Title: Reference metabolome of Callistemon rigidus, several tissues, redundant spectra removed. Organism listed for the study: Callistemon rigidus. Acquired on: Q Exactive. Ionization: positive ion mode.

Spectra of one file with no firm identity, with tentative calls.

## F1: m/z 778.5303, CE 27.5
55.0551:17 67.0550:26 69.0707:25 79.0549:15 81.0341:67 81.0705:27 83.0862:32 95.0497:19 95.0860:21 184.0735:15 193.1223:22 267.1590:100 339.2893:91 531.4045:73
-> Low-mass fragments fit 95.0860 C7H11+, 95.0497 C6H7O+, 83.0862 C6H11+, 81.0705 C6H9+, 81.0341 C5H5O+, 79.0549 C6H7+.

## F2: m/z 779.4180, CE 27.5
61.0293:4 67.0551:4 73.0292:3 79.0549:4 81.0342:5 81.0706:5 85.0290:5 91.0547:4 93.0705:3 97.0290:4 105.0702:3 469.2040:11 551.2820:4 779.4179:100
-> Low-mass fragments fit 105.0702 C8H9+, 97.0290 C5H5O2+, 93.0705 C7H9+, 91.0547 C7H7+, 85.0290 C4H5O2+, 79.0549 C6H7+. Possible markers: 91.0547 (benzyl or tropylium).

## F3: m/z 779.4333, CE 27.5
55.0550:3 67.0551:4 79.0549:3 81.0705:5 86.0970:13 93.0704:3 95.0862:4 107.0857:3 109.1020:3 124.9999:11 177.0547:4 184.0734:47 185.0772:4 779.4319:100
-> Low-mass fragments fit 107.0857 C8H11+, 95.0862 C7H11+, 93.0704 C7H9+, 86.0970 C5H12N+, 81.0705 C6H9+, 79.0549 C6H7+.
